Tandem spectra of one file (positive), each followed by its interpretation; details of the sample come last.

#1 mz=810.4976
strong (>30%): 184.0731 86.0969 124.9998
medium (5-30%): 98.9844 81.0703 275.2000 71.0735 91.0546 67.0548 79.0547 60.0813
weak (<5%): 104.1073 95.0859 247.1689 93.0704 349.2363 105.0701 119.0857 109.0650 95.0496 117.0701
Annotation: Fragments with one fitting formula: 91.0546 C7H7+, 86.0969 C5H12N+, 81.0703 C6H9+, 79.0547 C6H7+, 67.0548 C5H7+, 60.0813 C3H10N+. No confident formula. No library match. Retention time: 855 s.

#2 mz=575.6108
strong (>30%): 67.0548 [C5H7+] 81.0703 [C6H9+] 95.0858 [C7H11+] 57.0705 [C4H9+] 69.0704 [C5H9+] 109.1014 [C8H13+] 71.0861 [C5H11+] 79.0547 [C6H7+]
medium (5-30%): 93.0703 [C7H9+] 55.0548 [C4H7+] 91.0546 83.0860 [C6H11+] 85.1016 [C6H13+] 105.0701 97.1015 [C7H13+] 123.1167 [C9H15+] 119.0857 107.0856 [C8H11+] 133.1010 95.0495 216.0726 121.1012 [C9H13+]
Annotation: Best ion formula, uncertain: C40H79O+. Estimated probability 0.81. Retention time: 900 s.

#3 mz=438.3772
strong (>30%): 89.0601 133.0858
medium (5-30%): 239.1485 [C10H23O6+] 177.1120 195.1223 [C8H19O5+] 57.0705 [C4H9+] 151.0964 [C6H15O4+]
weak (<5%): 130.0863 216.7598 71.0861 107.0705
Annotation: Likely formula C23H48O6 ([M+NH4]+, ion C23H52NO6+). Estimated probability 0.88. Retention time: 1036 s.
Possible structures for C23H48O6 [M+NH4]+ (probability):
2-[2-[2-[2-(2-tridecoxyethoxy)ethoxy]ethoxy]ethoxy]ethanol, CCCCCCCCCCCCCOCCOCCOCCOCCOCCO, p=20%
CCCCCCCCCCCC(C)OCCOCCOCCOCCOCCO (in silico), p=11%
none of these, p=69%

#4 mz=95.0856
strong (>30%): 95.0859 [precursor] 67.0548 [C5H7+ loss of C2H4] 72.0284 55.0549 [C4H7+ loss of C3H4]
medium (5-30%): 68.0501 63.0232 54.0345 93.0702 78.0342 65.0392 [C5H5+ loss of C2H6]
weak (<5%): 53.0393 84.0118 91.0546 71.0297 81.0338
Annotation: Best ion formula, uncertain: C7H11+. Possibly formed in the source. Estimated probability 0.90. Retention time: 886 s.

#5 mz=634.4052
strong (>30%): 493.3878 [C30H53O5+] 67.0548 [C5H7+]
medium (5-30%): 79.0547 [C6H7+] 135.1168 [C10H15+] 57.0705 [C4H9+] 81.0703 [C6H9+] 93.0702 [C7H9+] 95.0859 [C7H11+] 91.0546 [C7H7+] 71.0861 [C5H11+] 55.0549 [C4H7+] 107.0858 [C8H11+] 224.1643 [C13H22NO2+] 83.0861 [C6H11+] 109.1014 [C8H13+] 81.0339 [C5H5O+] 85.1017 [C6H13+] 69.0704 [C5H9+] 95.0495 [C6H7O+] 181.1219 [C11H17O2+] 313.2730 [C19H37O3+] 239.2363
Annotation: Best ion formula, uncertain: C32H61NO9P+. Retention time: 877 s.

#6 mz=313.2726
strong (>30%): 57.0705 [C4H9+] 313.2733 [precursor] 71.0860 [C5H11+] 95.0858 [C7H11+] 57.0341 [C3H5O+] 85.1016 [C6H13+] 81.0704 [C6H9+] 67.0548 [C5H7+]
medium (5-30%): 55.0548 [C4H7+] 69.0704 [C5H9+] 109.1013 [C8H13+] 83.0860 [C6H11+] 97.1016 [C7H13+] 257.2470 [C16H33O2+ loss of C3H4O] 93.0703 [C7H9+] 123.1172 [C9H15+] 239.2365 [C16H31O+ loss of C3H6O2] 89.0601 143.0850 124.9139 152.1411 95.0278
Annotation: A weak lead: MG 16:0, C19H38O4, [M+H-H2O]+. Estimated probability 0.66. Retention time: 1017 s.

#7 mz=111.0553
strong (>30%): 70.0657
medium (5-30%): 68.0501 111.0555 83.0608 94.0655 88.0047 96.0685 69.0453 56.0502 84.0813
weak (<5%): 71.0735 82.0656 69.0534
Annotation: Best ion formula, uncertain: C5H7N2O+. Another ion of the same compound would help confirm this. Retention time: 1099 s.

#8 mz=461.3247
strong (>30%): 67.0548 [C5H7+] 109.1014 [C8H13+] 79.0547 [C6H7+] 91.0546 [C7H7+] 81.0704 [C6H9+] 93.0702 [C7H9+]
medium (5-30%): 105.0701 [C8H9+] 55.0549 [C4H7+] 119.0856 [C9H11+] 121.1013 [C9H13+] 95.0859 [C7H11+] 369.2779 131.0854 [C10H11+] 107.0858 [C8H11+] 133.1011 [C10H13+] 95.0495 [C6H7O+] 117.0701 [C9H9+] 216.7647 159.1167 [C12H15+] 145.1012 [C11H13+] 461.3252 [precursor] 173.1170 [C9H17O3+]
Annotation: Best ion formula, uncertain: C28H45O5+. Retention time: 862 s.

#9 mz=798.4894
strong (>30%): 184.0731 [C5H15NO4P+] 86.0969 [C5H12N+] 124.9999 [C2H6O4P+]
medium (5-30%): 98.9845 [H4O4P+] 71.0735 60.0814 [C3H10N+]
weak (<5%): 104.1072
Annotation: Best ion formula, uncertain: C42H73NO11P+. Likely class: Glycerophospholipids. Estimated probability 0.76. Retention time: 825 s.

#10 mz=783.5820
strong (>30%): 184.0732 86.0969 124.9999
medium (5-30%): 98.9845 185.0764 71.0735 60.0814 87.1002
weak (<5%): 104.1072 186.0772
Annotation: Fragments with one fitting formula: 86.0969 C5H12N+, 60.0814 C3H10N+. No confident formula. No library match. Retention time: 916 s.

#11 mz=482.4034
strong (>30%): 89.0601 133.0858
medium (5-30%): 177.1118 283.1744 57.0705 [C4H9+] 130.0864
weak (<5%): 195.1222 [C8H19O5+] 239.1485 87.0445
Annotation: Likely formula C25H52O7 ([M+NH4]+, ion C25H56NO7+). Estimated probability 0.88. Retention time: 1037 s.
Possible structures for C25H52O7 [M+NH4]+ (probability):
CCCCCCCCCCCCCOCCOCCOCCOCCOCCOCCO, p=24%
CCCCCCCCCCCC(C)OCCOCCOCCOCCOCCOCCO (in silico), p=8%
none of these, p=68%

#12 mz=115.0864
strong (>30%): 73.0765 [C3H9N2+ loss of C2H2O] 56.0501 [C3H6N+ loss of C2H5NO] 67.0297 [C3H3N2+ loss of C2H8O] 59.0372
medium (5-30%): 72.0813 [C4H10N+ loss of HNCO] 115.0867 [precursor] 72.0283 70.0656 [C4H8N+ loss of CH3NO] 97.0763 [C5H9N2+ loss of H2O] 74.0605 [C3H8NO+ loss of C2H3N] 63.0231 [C5H3+ loss of H8N2O] 71.0297 90.8788 69.0453 [C3H5N2+ loss of C2H6O] 108.8431 68.9115 83.0378 84.9860 63.9047 112.9168
Annotation: Likely formula C5H10N2O ([M+H]+, ion C5H11N2O+). Estimated probability 0.89. Retention time: 884 s.

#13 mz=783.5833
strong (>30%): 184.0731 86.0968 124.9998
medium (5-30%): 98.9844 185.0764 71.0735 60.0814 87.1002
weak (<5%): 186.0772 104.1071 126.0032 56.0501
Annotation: Fragments with one fitting formula: 86.0968 C5H12N+, 60.0814 C3H10N+. No confident formula. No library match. Retention time: 884 s.

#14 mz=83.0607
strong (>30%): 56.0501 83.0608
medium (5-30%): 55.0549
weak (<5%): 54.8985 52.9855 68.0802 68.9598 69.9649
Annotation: Mass differences fit HCN to 56.0501. Fragments with one fitting formula: 56.0501 C3H6N+, 55.0549 C4H7+. No confident formula. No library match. Retention time: 883 s.

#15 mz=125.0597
strong (>30%): 125.0597 [precursor] 97.0651 [C6H9O+ loss of CO]
medium (5-30%): 71.0133 [C3H3O2+ loss of C4H6] 97.0763 97.0287 [C5H5O2+ loss of C2H4] 95.0496 [C6H7O+ loss of CH2O] 84.0448 79.0547 [C6H7+ loss of CH2O2] 84.0561 83.0609 56.0500 102.0220 81.0704 [C6H9+ loss of CO2] 108.0814
weak (<5%): 77.0391 [C6H5+ loss of CH4O2] 107.0495 [C7H7O+ loss of H2O] 83.9182
Annotation: Likely formula C7H8O2 ([M+H]+, ion C7H9O2+). Estimated probability 0.84. Retention time: 811 s.

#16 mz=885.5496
strong (>30%): 547.2332 [C33H31N4O4+] 607.2542 [C35H35N4O6+]
medium (5-30%): 606.2464 [C35H34N4O6+•] 431.1862 445.2016 579.2592 [C34H35N4O5+] 419.2225 403.1910 417.1704 389.1753 447.2171 417.2063 [C27H29O4+] 446.2094 [C26H28N3O4+] 416.1624 [C24H22N3O4+] 387.1595 388.1673 [C23H22N3O3+] 474.2039 [C27H28N3O5+] 432.1937 [C25H26N3O4+] 401.1759 475.2119 473.1964 404.1986 [C24H26N3O3+]
Annotation: [M+H]+ of C55H72N4O6; a weak lead is Pheophytin-b, C=Cc1c(C)c2cc3nc(c4c5[nH]c(cc6nc(cc1[nH]2)C(C=O)=C6CC)c(C)c5C(=O)C4C(=O)OC)C(CCC(=O)OCC=C(C)CCCC(C)CCCC(C)CCCC(C)C)C3C or something close to it. Estimated probability 0.50. Retention time: 908 s.
Possible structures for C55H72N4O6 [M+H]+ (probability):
Pheophytin-b, C=Cc1c(C)c2cc3nc(c4c5[nH]c(cc6nc(cc1[nH]2)C(C=O)=C6CC)c(C)c5C(=O)C4C(=O)OC)C(CCC(=O)OCC=C(C)CCCC(C)CCCC(C)CCCC(C)C)C3C, p=50%
none of these, p=50%

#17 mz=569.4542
strong (>30%): 67.0548 [C5H7+] 81.0703 [C6H9+] 79.0547 [C6H7+] 93.0702 [C7H9+] 95.0858 [C7H11+] 91.0546 [C7H7+] 105.0701 [C8H9+] 55.0548 [C4H7+]
medium (5-30%): 119.0856 [C9H11+] 69.0704 [C5H9+] 133.1011 [C10H13+] 107.0857 [C8H11+] 121.1012 [C9H13+] 569.4560 [precursor] 131.0855 [C10H11+] 117.0700 [C9H9+] 109.1013 [C8H13+] 145.1010 [C11H13+] 135.1167 [C10H15+] 147.1167 [C11H15+] 95.0495 [C6H7O+] 159.1167 [C12H15+]
Annotation: Best ion formula, uncertain: C37H61O4+. Retention time: 957 s.

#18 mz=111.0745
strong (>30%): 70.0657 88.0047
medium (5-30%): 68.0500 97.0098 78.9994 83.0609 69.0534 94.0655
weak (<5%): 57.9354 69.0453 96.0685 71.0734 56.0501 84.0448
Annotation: No confident formula. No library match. Retention time: 926 s.

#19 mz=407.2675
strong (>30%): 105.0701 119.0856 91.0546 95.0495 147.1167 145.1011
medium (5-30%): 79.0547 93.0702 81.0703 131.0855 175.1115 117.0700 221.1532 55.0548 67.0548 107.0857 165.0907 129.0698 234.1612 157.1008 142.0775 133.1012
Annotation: Fragments with one fitting formula: 157.1008 C12H13+, 147.1167 C11H15+, 145.1011 C11H13+, 133.1012 C10H13+, 131.0855 C10H11+, 129.0698 C10H9+, 119.0856 C9H11+, 117.0700 C9H9+, 107.0857 C8H11+, 105.0701 C8H9+, 95.0495 C6H7O+, 93.0702 C7H9+, 91.0546 C7H7+, 81.0703 C6H9+, 79.0547 C6H7+, 67.0548 C5H7+, 55.0548 C4H7+. No confident formula. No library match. Retention time: 945 s.

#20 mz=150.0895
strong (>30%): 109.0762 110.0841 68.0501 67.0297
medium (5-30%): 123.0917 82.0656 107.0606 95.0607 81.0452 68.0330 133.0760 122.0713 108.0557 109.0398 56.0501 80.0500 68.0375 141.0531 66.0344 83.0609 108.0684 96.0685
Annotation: Fragments with one fitting formula: 122.0713 C6H8N3+, 109.0762 C6H9N2+, 108.0557 C5H6N3+, 107.0606 C6H7N2+, 95.0607 C5H7N2+, 83.0609 C4H7N2+, 82.0656 C5H8N+, 81.0452 C4H5N2+, 80.0500 C5H6N+, 68.0501 C4H6N+, 56.0501 C3H6N+. No confident formula. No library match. Retention time: 1116 s.

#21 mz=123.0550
strong (>30%): 123.0554 [precursor] 82.0530 81.0452 [C4H5N2+ loss of C2H2O] 54.0345 [C3H4N+ loss of C3H3NO]
medium (5-30%): 96.0559 82.0656 95.0607 [C5H7N2+ loss of CO] 68.0500 [C4H6N+ loss of C2HNO] 82.0486 55.0297 [C2H3N2+ loss of C4H4O] 82.0404 96.0641 80.0500 [C5H6N+ loss of HNCO] 108.0685 96.0811 67.0422 79.0547 69.0453 [C3H5N2+ loss of C3H2O] 108.0558 106.0653 83.0564 96.0447 [C5H6NO+ loss of HCN]
Annotation: Likely formula C6H6N2O ([M+H]+, ion C6H7N2O+). Estimated probability 0.75. Retention time: 1066 s.

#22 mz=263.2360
strong (>30%): 67.0548 [C5H7+] 81.0704 [C6H9+] 95.0859 [C7H11+] 263.2365 [precursor] 109.1014 [C8H13+]
medium (5-30%): 79.0547 [C6H7+] 93.0702 [C7H9+] 245.2260 [C18H29+ loss of H2O] 55.0548 [C4H7+] 123.1168 [C9H15+] 91.0546 [C7H7+] 69.0704 [C5H9+] 105.0701 [C8H9+] 107.0858 [C8H11+] 133.1012 [C10H13+] 121.1012 [C9H13+] 119.0856 [C9H11+] 137.1325 [C10H17+] 83.0860 [C6H11+] 135.1167 [C10H15+] 147.1167 [C11H15+] 57.0705 [C4H9+]
Annotation: Ion formula C18H31O+; adduct and structure open. Estimated probability 1.00. Retention time: 1016 s.

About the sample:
Organism: Arabidopsis thaliana
MS platform: Q Exactive
Preparation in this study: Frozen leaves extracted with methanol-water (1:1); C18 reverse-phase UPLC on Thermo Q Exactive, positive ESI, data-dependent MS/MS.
Setting: far-red enriched light
Time: 1 h after wounding
Method: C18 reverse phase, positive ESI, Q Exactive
Material: leaves
Genotype: wild type (Col)
Treatment: wounding
Extract: methanol-water (1:1)
Project: Athaliana WT mutant 0-6h positive mode
MassIVE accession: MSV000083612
